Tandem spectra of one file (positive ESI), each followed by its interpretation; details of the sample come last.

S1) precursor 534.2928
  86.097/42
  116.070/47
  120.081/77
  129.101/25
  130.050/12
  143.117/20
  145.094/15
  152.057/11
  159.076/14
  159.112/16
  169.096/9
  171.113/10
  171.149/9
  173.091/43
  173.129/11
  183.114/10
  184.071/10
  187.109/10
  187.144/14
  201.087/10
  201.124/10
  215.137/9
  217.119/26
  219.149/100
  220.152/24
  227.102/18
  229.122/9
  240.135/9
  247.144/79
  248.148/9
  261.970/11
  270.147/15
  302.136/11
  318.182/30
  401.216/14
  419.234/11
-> Tentative formulas, best first: C26H40N5O7+ (92% of fragment height). Fragments with one fitting formula: 173.129 C8H17N2O2+, 171.113 C8H15N2O2+, 159.076 C6H11N2O3+, 130.050 C5H8NO3+, 120.081 C8H10N+, 116.070 C5H10NO2+, 86.097 C5H12N+. Observed at 3.7 min.

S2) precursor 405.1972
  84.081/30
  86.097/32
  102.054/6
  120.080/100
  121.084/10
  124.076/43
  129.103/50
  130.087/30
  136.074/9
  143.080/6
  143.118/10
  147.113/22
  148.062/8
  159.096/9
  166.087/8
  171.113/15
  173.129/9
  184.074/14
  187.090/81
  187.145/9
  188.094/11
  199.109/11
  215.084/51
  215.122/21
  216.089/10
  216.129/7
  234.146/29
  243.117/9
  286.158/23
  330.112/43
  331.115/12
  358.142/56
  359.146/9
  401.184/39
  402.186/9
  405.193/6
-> Fragments with one fitting formula: 173.129 C8H17N2O2+, 171.113 C8H15N2O2+, 148.062 C6H6N5+, 147.113 C6H15N2O2+, 143.118 C7H15N2O+, 130.087 C6H12NO2+, 129.103 C6H13N2O+, 124.076 C7H10NO+, 86.097 C5H12N+, 84.081 C5H10N+. Observed at 3.8 min.

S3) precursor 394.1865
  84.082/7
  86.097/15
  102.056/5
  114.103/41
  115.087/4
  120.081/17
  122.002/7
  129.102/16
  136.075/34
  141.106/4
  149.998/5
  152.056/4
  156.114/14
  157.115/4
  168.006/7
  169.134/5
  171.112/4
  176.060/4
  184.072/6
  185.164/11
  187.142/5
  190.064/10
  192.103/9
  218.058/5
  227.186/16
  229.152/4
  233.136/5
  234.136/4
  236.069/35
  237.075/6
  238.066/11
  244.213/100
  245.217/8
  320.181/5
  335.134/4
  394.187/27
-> Fragments with one fitting formula: 169.134 C9H17N2O+, 120.081 C8H10N+, 114.103 C5H12N3+, 86.097 C5H12N+. Observed at 3.8 min.

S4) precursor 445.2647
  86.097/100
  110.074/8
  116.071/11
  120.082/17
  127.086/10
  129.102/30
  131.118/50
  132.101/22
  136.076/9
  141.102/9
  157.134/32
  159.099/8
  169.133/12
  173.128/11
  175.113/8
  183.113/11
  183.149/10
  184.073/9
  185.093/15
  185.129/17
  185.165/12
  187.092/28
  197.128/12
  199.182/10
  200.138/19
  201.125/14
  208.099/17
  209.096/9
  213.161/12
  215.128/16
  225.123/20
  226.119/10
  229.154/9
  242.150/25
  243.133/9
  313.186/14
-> Fragments with one fitting formula: 157.134 C8H17N2O+, 136.076 C8H10NO+, 131.118 C6H15N2O+, 116.071 C5H10NO2+, 86.097 C5H12N+. Observed at 3.8 min.

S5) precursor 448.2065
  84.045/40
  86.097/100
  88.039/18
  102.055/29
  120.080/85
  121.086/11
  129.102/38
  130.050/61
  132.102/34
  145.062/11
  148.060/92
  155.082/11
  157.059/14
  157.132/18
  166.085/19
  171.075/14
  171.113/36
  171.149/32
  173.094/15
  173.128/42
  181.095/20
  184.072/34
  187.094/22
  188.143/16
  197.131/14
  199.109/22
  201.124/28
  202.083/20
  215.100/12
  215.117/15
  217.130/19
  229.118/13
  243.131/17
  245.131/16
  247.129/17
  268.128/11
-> Fragments with one fitting formula: 171.113 C8H15N2O2+, 155.082 C7H11N2O2+, 132.102 C6H14NO2+, 130.050 C5H8NO3+, 129.102 C6H13N2O+, 120.080 C8H10N+, 102.055 C4H8NO2+, 88.039 C3H6NO2+, 86.097 C5H12N+, 84.045 C4H6NO+. Observed at 3.8 min.

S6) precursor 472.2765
  84.082/8 C5H10N+
  86.097/55 C5H12N+
  115.088/9
  116.071/35 C5H10NO2+
  117.070/10 C9H9+
  120.080/15 C8H10N+
  129.103/28 C6H13N2O+
  130.050/9 C5H8NO3+
  132.101/9
  136.075/11 C6H8N4+•
  141.101/12
  143.120/9
  145.059/15
  148.060/21 C5H10NO4+
  157.133/13 C8H17N2O+
  169.098/8 C8H13N2O2+
  171.115/10
  173.130/10
  183.148/14
  184.073/10 C9H12O4+•
  185.127/8
  185.164/40
  199.107/11 C7H13N5O2+•
  199.181/17 C11H23N2O+
  201.123/10
  213.160/26 C11H21N2O2+
  214.163/8
  215.137/9
  216.097/9 C8H14N3O4+
  216.136/29
  227.173/10
  229.155/27 C11H21N2O3+
  244.128/100
  245.131/13
  261.144/25 C11H21N2O5+
  329.221/14
-> Tentative composition C21H38N5O7+. The call may need more than this one scan. Estimated probability 0.74. Observed at 3.8 min.

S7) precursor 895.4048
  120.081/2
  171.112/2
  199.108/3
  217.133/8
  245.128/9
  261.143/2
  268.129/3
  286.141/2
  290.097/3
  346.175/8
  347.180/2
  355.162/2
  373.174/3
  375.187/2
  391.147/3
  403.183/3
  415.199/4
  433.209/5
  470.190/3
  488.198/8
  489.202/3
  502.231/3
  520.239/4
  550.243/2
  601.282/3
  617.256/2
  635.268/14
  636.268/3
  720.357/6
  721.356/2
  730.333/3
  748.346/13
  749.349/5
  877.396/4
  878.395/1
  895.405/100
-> Neutral losses: H2O to 877.396. Fragments with one fitting formula: 120.081 C8H10N+. Observed at 3.8 min.

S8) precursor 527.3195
  86.097/34 C5H12N+
  101.071/60 C4H9N2O+
  116.071/6 C5H10NO2+
  120.081/9 C8H10N+
  127.087/60 C6H11N2O+
  128.090/11
  129.066/7 C5H9N2O2+
  129.102/10 C6H13N2O+
  130.049/7 C5H8NO3+
  148.060/8 C5H10NO4+
  155.081/83 C7H11N2O2+
  171.112/11
  172.109/34 C7H14N3O2+
  183.111/7
  184.075/12
  185.129/6 C9H17N2O2+
  185.166/12 C10H21N2O+
  187.107/15
  197.127/23 C8H15N5O+•
  198.126/8
  201.122/12
  203.103/12 C8H15N2O4+
  211.145/10 C11H19N2O2+
  226.119/24 C10H16N3O3+
  229.118/7 C10H17N2O4+
  248.102/9
  255.145/18
  259.156/10 C14H19N4O+
  265.128/10 C11H21O7+
  283.140/100 C12H19N4O4+
  284.143/11
  304.176/7
  351.200/7 C12H27N6O6+
  368.230/18 C17H30N5O4+
  396.224/24 C18H30N5O5+
  397.227/9
-> Tentative composition C24H43N6O7+. Estimated probability 0.53. Observed at 3.9 min.

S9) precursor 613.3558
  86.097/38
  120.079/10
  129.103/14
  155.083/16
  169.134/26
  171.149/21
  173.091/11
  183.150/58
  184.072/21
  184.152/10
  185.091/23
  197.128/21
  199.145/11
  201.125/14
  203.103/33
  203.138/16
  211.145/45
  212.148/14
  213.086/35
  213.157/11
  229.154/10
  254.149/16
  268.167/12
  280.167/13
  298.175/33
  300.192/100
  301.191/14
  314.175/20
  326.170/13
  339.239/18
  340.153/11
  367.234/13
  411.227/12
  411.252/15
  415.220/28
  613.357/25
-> Tentative formulas, best first: C28H49N6O9+ (83% of fragment height). Fragments with one fitting formula: 169.134 C9H17N2O+. Observed at 4.0 min.

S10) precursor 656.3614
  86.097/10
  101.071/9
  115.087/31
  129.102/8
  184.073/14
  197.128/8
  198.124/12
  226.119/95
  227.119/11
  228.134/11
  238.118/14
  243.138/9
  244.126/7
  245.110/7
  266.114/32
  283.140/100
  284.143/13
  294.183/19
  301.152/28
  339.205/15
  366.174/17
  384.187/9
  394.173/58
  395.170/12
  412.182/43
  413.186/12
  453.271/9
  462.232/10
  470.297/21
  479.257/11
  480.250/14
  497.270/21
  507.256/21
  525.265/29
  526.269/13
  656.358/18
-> Fragments with one fitting formula: 129.102 C6H13N2O+, 115.087 C5H11N2O+, 101.071 C4H9N2O+, 86.097 C5H12N+. Observed at 4.0 min.

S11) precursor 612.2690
  86.096/17 C5H12N+
  116.071/10 C5H10NO2+
  120.081/27 C8H10N+
  129.103/10 C6H13N2O+
  130.051/10
  148.057/9
  159.076/16 C6H11N2O3+
  169.133/44 C9H17N2O+
  170.133/13
  183.150/17 C10H19N2O+
  184.072/26 C7H10N3O3+
  185.167/16
  187.071/10 C5H9N5O3+•
  197.128/45 C10H17N2O2+
  199.179/10
  211.144/18 C11H19N2O2+
  213.162/26
  215.141/10
  217.120/20
  226.121/9
  229.115/11 C5H17N4O6+
  229.154/21
  233.132/100
  234.137/13
  239.100/9
  261.126/38
  284.200/19
  300.193/26 C14H26N3O4+
  312.154/28 C18H22N3S+
  314.170/12 C18H24N3S+
  355.199/9 C16H27N4O5+
  362.134/12
  376.154/57 C15H26N3O6S+
  377.160/14
  383.196/10
  447.190/25 C18H31N4O7S+
-> C27H42N5O9S+; most likely C27H41N5O9S as [M+H]+. No structure assigned. Class: Carboxylic acids and derivatives. This scan alone may not settle the call. Estimated probability 0.81. Observed at 4.0 min.

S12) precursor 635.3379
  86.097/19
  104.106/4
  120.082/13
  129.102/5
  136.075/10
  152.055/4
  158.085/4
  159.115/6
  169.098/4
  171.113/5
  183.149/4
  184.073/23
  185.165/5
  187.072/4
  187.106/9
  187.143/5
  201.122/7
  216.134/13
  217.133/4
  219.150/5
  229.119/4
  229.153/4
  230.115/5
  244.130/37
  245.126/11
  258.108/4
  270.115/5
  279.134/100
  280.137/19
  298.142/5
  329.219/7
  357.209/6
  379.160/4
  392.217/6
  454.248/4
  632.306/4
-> Fragments with one fitting formula: 129.102 C6H13N2O+, 86.097 C5H12N+. Observed at 4.1 min.

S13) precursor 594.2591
  86.097/11 C5H12N+
  102.038/8 C4H8NS+
  116.069/4
  120.081/13 C8H10N+
  124.075/23 C7H10NO+
  129.102/9 C6H13N2O+
  136.075/4
  148.061/4 C5H10NO4+
  157.060/3
  157.131/3
  159.079/8 C9H9N3+•
  166.087/20 C9H12NO2+
  167.122/3
  183.112/4
  184.073/5
  187.090/53 C8H15N2OS+
  188.090/4
  201.124/4 C9H17N2O3+
  215.085/42
  215.120/17
  216.088/5
  216.129/4 C8H18N5S+
  217.081/3
  229.117/4
  229.154/3
  237.124/12 C12H17N2O3+
  243.119/10 C7H19N2O7+
  245.114/4 C10H17N2O5+
  277.119/3 C14H17N2O4+
  330.112/43 C13H20N3O5S+
  331.113/10
  358.143/11 C15H24N3O5S+
  401.149/5
  429.201/5
  447.194/8
  594.260/100 precursor
-> Tentative composition C27H40N5O8S+. This ion alone may not settle the call. Estimated probability 0.63. Observed at 4.1 min.

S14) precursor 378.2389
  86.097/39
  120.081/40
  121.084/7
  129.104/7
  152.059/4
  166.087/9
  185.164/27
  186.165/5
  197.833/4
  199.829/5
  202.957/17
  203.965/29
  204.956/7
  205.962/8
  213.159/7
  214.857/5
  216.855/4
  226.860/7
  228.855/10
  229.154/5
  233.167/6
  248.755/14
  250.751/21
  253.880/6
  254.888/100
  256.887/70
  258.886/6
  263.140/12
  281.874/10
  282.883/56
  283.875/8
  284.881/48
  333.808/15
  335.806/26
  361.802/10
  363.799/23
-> Tentative composition C20H32N3O4+. Some main peaks are unassigned, so the spectrum may be mixed. Observed at 4.2 min.

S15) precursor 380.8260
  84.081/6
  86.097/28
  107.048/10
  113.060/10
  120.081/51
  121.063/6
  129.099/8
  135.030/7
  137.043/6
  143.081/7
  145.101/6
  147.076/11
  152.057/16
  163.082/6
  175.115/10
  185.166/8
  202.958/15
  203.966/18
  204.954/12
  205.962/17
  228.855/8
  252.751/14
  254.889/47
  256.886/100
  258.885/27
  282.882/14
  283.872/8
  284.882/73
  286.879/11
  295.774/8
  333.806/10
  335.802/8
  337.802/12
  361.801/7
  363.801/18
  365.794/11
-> Fragments with one fitting formula: 145.101 C11H13+, 143.081 C6H11N2O2+, 120.081 C8H10N+, 113.060 C6H9O2+, 86.097 C5H12N+, 84.081 C5H10N+. Observed at 4.2 min.

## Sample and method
Source: Asparagopsis taxiformis
Instrument: maXis
Preparation in this study: 50% methanol/water extracts of dried seaweed; LC-MS/MS on a Bruker maXis qTOF.
Material: seaweed thallus
Extract: 50% methanol/water
Project: Macroalgae samples from Kona, HI
